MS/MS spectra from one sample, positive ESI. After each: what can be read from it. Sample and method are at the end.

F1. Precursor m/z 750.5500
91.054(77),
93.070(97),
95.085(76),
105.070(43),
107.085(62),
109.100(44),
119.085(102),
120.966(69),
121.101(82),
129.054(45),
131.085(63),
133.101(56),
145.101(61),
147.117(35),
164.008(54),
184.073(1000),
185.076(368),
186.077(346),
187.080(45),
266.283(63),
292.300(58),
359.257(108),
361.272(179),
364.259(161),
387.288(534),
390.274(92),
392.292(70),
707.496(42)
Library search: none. No formula scored well. By mass alone: 145.101 C11H13+, 133.101 C10H13+, 131.085 C10H11+, 121.101 C9H13+, 119.085 C9H11+, 107.085 C8H11+, 95.085 C7H11+, 93.070 C7H9+, 91.054 C7H7+. RT = 48.5 min

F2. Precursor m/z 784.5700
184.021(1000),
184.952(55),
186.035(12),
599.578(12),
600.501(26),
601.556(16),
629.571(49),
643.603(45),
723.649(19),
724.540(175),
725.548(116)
Ion formula probably C44H81NO8P+. What was isolated is the M+2 isotope of that ion. RT = 48.5 min

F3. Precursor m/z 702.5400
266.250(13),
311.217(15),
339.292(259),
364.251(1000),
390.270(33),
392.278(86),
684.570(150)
Ion formula C39H77NO7P+; adduct and structure open. Class: Glycerophospholipids. A better scan would help confirm this. (p = 0.97). RT = 48.9 min.
Peak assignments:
339.292 C24H37N+•

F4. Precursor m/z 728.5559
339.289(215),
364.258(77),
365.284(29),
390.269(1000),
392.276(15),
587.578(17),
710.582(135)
Ion formula probably C41H79NO7P+. A better scan would help confirm this. RT = 49.0 min

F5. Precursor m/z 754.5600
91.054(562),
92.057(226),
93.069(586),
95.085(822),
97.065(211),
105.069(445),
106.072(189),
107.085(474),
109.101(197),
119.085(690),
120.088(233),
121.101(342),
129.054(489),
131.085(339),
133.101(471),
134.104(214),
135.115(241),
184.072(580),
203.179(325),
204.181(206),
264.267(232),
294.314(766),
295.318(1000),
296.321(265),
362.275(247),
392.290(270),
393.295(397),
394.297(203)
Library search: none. No formula scored well. By mass alone: 133.101 C10H13+, 131.085 C10H11+, 129.054 C6H9O3+, 121.101 C9H13+, 119.085 C9H11+, 109.101 C8H13+, 107.085 C8H11+, 105.069 C8H9+, 97.065 C6H9O+, 95.085 C7H11+, 93.069 C7H9+, 91.054 C7H7+. Possible markers: 91.054 (benzyl or tropylium). RT = 49.6 min

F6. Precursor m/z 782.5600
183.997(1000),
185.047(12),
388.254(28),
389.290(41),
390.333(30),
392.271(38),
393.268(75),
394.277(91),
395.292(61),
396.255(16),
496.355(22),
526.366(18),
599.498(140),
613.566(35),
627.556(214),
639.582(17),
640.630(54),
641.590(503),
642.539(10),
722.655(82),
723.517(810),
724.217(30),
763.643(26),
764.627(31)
A weak lead: PC 34:1, C42H82NO8P, [M+Na]+. A better scan would help confirm this. (p = 0.61). RT = 49.7 min.
Peak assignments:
183.997 CH8NNaO6P+

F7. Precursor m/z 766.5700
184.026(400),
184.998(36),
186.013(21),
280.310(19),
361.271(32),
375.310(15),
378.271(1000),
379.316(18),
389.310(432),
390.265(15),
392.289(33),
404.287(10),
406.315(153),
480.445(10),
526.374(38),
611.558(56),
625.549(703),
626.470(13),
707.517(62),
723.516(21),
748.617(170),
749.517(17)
Ion formula C44H81NO7P+; adduct and structure open. A better scan would help confirm this. RT = 49.8 min

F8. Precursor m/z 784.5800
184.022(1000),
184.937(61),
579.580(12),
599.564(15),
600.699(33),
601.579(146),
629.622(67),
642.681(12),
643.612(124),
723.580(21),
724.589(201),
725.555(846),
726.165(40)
Ion formula probably C44H83NO8P+. A better scan would help confirm this. RT = 49.9 min

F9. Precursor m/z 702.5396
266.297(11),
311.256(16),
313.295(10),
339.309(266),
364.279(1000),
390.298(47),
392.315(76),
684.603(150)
Ion formula probably C39H77NO7P+. A better scan would help confirm this. RT = 49.9 min

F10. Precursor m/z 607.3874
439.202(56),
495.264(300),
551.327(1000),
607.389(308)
Ion formula probably C38H56O4P+. A better scan would help confirm this. (p = 0.71). RT = 50.0 min.
Peak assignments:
439.202 C26H32O4P+
495.264 C30H40O4P+
551.327 C34H48O4P+ (loss of C4H8)
607.389 C38H56O4P+ (precursor)

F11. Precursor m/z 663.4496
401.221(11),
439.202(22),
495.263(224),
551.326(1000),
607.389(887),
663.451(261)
[M+H]+ of C42H63O4P; best candidate, uncertain: Tris(2,4-di-tert-butylphenyl)phosphate, CC(C)(C)c1ccc(OP(=O)(Oc2ccc(C(C)(C)C)cc2C(C)(C)C)Oc2ccc(C(C)(C)C)cc2C(C)(C)C)c(C(C)(C)C)c1. Class: Organic phosphoric acids and derivatives. (p = 0.50). RT = 50.0 min.
Peak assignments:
495.263 C30H40O4P+
551.326 C34H48O4P+
607.389 C38H56O4P+ (loss of C4H8)
663.451 C42H64O4P+ (precursor)
Ranked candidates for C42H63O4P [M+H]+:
Tris(2,4-di-tert-butylphenyl)phosphate, CC(C)(C)c1ccc(OP(=O)(Oc2ccc(C(C)(C)C)cc2C(C)(C)C)Oc2ccc(C(C)(C)C)cc2C(C)(C)C)c(C(C)(C)C)c1 (50%)
something else (50%)

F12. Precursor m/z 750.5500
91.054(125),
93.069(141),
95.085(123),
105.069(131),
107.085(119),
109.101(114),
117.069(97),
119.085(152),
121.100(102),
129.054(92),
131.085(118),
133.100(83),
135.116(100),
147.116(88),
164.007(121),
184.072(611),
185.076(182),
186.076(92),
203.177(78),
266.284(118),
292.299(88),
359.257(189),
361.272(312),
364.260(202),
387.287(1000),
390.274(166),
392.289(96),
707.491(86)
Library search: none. No formula scored well. By mass alone: 147.116 C11H15+, 135.116 C10H15+, 133.100 C10H13+, 131.085 C10H11+, 129.054 C6H9O3+, 121.100 C9H13+, 119.085 C9H11+, 117.069 C9H9+, 109.101 C8H13+, 107.085 C8H11+, 105.069 C8H9+, 95.085 C7H11+, 93.069 C7H9+, 91.054 C7H7+. RT = 50.0 min

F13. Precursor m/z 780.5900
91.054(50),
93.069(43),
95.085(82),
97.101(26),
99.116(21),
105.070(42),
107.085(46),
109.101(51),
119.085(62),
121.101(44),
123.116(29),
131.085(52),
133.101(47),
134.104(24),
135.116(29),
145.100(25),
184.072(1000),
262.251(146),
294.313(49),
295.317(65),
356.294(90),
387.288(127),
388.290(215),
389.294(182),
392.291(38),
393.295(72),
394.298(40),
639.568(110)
Ion formula probably C45H83NO7P+. Class: Glycerophospholipids. (p = 0.86). RT = 50.1 min.
Peak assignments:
91.054 C7H7+
93.069 C7H9+
95.085 C7H11+
105.070 C8H9+
107.085 C8H11+
109.101 C8H13+
119.085 C9H11+
121.101 C9H13+
131.085 C10H11+
133.101 C10H13+
184.072 C5H15NO4P+
262.251 C18H32N+
294.313 C20H40N+
356.294 C24H38NO+
387.288 C25H39O3+
639.568 C43H75O3+

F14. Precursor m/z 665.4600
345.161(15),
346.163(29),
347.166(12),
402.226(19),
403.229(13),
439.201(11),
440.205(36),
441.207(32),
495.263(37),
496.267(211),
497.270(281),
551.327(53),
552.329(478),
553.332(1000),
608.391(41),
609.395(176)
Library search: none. Formula candidates: C38H65O9+ 0.38. RT = 50.2 min

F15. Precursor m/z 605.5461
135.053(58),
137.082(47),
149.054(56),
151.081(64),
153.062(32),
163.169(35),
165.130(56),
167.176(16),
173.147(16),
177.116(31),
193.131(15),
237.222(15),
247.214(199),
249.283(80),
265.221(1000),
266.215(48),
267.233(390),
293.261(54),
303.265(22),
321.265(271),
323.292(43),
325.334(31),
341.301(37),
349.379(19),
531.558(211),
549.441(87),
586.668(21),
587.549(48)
Ion formula probably C39H73O4+. A better scan would help confirm this. RT = 50.2 min

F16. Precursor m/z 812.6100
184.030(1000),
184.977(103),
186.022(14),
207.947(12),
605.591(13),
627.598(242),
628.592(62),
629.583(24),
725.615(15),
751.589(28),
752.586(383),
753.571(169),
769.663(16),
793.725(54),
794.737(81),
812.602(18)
Likely the lipid PC 38:3 (C46H86NO8P, [M+H]+). (p = 0.80). RT = 50.3 min

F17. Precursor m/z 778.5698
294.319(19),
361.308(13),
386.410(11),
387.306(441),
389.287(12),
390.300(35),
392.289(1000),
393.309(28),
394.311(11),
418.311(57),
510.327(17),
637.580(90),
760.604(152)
Ion formula C45H81NO7P+; adduct and structure open. A better scan would help confirm this. RT = 50.3 min

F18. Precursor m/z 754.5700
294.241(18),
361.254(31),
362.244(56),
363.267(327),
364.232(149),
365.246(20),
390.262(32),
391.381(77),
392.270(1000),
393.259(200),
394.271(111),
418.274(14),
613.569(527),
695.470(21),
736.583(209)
Ion formula C43H81NO7P+; adduct and structure open. Class: Glycerophospholipids. A better scan would help confirm this. (p = 0.96). RT = 50.7 min.
Peak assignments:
362.244 C18H37NO4P+
363.267 C26H35O+

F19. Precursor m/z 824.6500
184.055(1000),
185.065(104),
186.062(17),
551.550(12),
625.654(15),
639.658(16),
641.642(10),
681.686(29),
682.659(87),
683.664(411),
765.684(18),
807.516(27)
Ion formula probably C48H91NO7P+. A better scan would help confirm this. Much of the strong signal is not assigned to this ion. RT = 50.8 min

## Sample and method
Organism or sample type: Homo sapiens
Instrument: LTQ Orbitrap Velos
Preparation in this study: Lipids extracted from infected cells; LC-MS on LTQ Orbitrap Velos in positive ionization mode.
Time: 24 h post-infection
Strain: 2B4
Dose: MOI 5
Method: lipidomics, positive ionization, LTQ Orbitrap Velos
Treatment: mock infection
Material: cells
Project: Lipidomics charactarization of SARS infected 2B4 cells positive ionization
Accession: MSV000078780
